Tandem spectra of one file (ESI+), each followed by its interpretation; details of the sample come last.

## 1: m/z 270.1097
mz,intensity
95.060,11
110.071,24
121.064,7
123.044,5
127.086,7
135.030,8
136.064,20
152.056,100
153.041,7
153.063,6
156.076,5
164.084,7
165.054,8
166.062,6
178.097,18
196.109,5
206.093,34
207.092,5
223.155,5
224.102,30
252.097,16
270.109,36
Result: Losses from the precursor: CH2O2 + H2O to 206.093. Formula candidates: C11H16N3O5+ (84% of fragment height). The first would be C11H15N3O5 as [M+H]+. Under C11H16N3O5+: fragments: 252.097 C11H14N3O4+, 224.102 C10H14N3O3+, 206.093 C10H12N3O2+, 196.109 C9H14N3O2+, 178.097 C9H12N3O+, 156.076 C6H10N3O2+, 152.056 C4H10NO5+, 135.030 C4H7O5+, 127.086 C6H11N2O+, 123.044 C7H7O2+, 121.064 C8H9O+, 110.071 C5H8N3+, 95.060 C5H7N2+. It comes off at 1.0 min.

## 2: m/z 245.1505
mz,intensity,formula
84.079,25,
86.060,55,C4H8NO+
86.096,82,C5H12N+
87.029,8,
93.053,8,
98.060,11,C5H8NO+
110.072,14,
114.055,15,C5H8NO2+
115.091,10,
129.016,8,
129.140,7,C7H17N2+
131.056,11,
132.066,100,C5H10NO3+
144.063,11,
152.016,29,
154.071,10,
179.024,12,
193.020,9,
197.040,22,
200.128,12,C10H18NO3+ (CH3NO lost)
228.122,7,C11H18NO4+ (NH3 lost)
245.149,10,C11H21N2O4+ precursor
Result: C11H21N2O4+; most likely C11H20N2O4 as [M+H]+. No structure assigned. It comes off at 1.0 min.
Ranked candidates for C11H20N2O4 [M+H]+: CC(C)CC(N)C(=O)N1CC(O)CC1C(=O)O 0.26 | isoleucyl-hydroxyproline, CCC(C)C(N)C(=O)N1CC(O)CC1C(=O)O 0.12 | other 0.62

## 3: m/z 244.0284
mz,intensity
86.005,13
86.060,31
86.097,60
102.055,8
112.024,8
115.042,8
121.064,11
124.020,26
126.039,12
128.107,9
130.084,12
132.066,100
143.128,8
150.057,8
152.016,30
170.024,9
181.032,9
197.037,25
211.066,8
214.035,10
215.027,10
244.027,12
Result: Small ions: 102.055 C4H8NO2+, 86.060 C4H8NO+. It comes off at 1.1 min.

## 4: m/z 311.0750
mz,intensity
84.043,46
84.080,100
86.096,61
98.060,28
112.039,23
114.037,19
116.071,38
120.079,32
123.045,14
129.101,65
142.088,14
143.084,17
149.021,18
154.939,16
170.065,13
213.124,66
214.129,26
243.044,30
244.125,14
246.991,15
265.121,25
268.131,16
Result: Losses from the precursor: C6H10O5 to 149.021. Small ions: 123.045 C7H7O2+, 116.071 C5H10NO2+, 112.039 C5H6NO2+, 86.096 C5H12N+, 84.080 C5H10N+. Often a marker: 86.096 (leucine or isoleucine immonium), 84.080 (lysine or pipecolate immonium); isomers are possible. It comes off at 1.3 min.

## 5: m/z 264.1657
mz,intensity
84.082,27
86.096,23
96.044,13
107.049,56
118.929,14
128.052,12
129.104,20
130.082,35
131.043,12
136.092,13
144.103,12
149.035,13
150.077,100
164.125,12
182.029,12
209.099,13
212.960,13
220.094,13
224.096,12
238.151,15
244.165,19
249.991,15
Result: No confident match or formula. It comes off at 1.4 min.

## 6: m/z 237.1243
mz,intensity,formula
91.054,2,
103.054,12,C8H7+
120.081,100,C8H10N+
121.084,11,
Result: C12H17N2O3+; most likely C12H16N2O3 as [M+H]+. No structure assigned. A better scan would help confirm this. It comes off at 1.4 min.

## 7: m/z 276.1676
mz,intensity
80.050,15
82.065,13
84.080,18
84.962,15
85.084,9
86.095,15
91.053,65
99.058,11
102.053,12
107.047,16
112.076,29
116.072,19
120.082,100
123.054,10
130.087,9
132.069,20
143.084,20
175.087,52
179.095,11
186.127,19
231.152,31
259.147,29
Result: Small ions: 112.076 C6H10NO+, 84.080 C5H10N+, 82.065 C5H8N+, 80.050 C5H6N+. Often a marker: 84.080 (lysine or pipecolate immonium); isomers are possible. It comes off at 1.5 min.

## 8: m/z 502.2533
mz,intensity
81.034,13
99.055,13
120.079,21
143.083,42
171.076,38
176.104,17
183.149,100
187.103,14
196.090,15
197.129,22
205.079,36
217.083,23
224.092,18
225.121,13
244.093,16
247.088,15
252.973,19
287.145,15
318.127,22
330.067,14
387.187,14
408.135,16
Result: Small ions: 171.076 C7H11N2O3+, 99.055 C4H7N2O+, 81.034 C5H5O+. It comes off at 1.5 min.

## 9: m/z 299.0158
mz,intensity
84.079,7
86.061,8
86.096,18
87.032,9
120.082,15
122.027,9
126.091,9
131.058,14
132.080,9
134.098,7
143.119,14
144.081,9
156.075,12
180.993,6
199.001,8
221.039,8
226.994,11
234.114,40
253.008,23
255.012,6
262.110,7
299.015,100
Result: Small ions: 86.096 C5H12N+, 86.061 C4H8NO+. Often a marker: 86.096 (leucine or isoleucine immonium); isomers are possible. It comes off at 1.5 min.

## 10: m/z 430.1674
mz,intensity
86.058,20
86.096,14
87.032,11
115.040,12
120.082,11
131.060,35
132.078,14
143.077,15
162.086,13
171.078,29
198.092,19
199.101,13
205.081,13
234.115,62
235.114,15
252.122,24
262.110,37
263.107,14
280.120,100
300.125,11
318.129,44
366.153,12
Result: Small ions: 120.082 C8H10N+, 115.040 C5H7O3+, 86.096 C5H12N+. It comes off at 1.5 min.

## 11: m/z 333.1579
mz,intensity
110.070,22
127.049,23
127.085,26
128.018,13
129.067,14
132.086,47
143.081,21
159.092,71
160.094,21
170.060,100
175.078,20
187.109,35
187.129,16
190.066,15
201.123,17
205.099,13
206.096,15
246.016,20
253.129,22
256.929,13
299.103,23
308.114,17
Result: Tentative composition C16H21N4O4+. A better scan would help confirm this. It comes off at 1.6 min.

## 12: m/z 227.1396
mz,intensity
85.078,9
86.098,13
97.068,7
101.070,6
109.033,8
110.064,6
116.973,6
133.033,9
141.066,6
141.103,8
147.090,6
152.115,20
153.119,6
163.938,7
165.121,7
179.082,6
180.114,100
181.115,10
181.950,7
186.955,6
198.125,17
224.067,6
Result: Small ions: 101.070 C4H9N2O+. Formula candidates: C11H19N2O3+ (33% of fragment height). It comes off at 1.6 min.

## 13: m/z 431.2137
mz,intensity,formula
86.059,69,C4H8NO+
98.058,7,
120.079,14,
132.081,7,C9H10N+
143.081,8,C6H11N2O2+
143.114,13,
157.067,7,
166.098,10,C8H12N3O+
170.098,7,
171.077,42,C7H11N2O3+
205.079,9,
217.114,8,
227.139,27,C11H19N2O3+
234.114,40,C16H14N2+•
244.086,7,
262.111,11,
280.119,100,C14H18NO5+
281.118,9,
297.143,8,
318.129,47,C12H20N3O7+
319.129,8,
431.211,7,C18H31N4O8+ precursor
Result: Tentative composition C18H31N4O8+. A better scan would help confirm this. It comes off at 1.6 min.

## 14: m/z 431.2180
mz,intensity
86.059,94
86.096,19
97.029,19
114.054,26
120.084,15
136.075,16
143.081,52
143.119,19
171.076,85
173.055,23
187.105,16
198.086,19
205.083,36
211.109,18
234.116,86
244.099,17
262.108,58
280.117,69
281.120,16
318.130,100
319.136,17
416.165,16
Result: Small ions: 173.055 C6H9N2O4+, 171.076 C7H11N2O3+, 143.119 C7H15N2O+, 97.029 C5H5O2+, 86.096 C5H12N+, 86.059 C4H8NO+. Often a marker: 86.096 (leucine or isoleucine immonium); isomers are possible. It comes off at 1.7 min.

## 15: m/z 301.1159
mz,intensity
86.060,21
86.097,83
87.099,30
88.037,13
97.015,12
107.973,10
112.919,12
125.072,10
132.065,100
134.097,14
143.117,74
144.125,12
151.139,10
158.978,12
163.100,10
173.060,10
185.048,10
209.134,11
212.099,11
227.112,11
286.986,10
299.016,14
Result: The ion is C14H18N2NaO4+. This ion alone may not settle the call. It comes off at 1.7 min.

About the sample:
Source given for the study: multiple bacteria species
Acquired on: maXis
Preparation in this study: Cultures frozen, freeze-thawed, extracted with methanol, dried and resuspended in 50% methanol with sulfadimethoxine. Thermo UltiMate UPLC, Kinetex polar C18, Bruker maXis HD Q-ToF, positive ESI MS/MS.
Run details: time: 72 h anaerobic incubation; medium: fecal culture medium with bile salts; method: polar C18 reverse phase, positive ESI, maXis Q-ToF; material: bacterial culture; extract: methanol; strain: Bacteroides sp. 2_1_22
Project: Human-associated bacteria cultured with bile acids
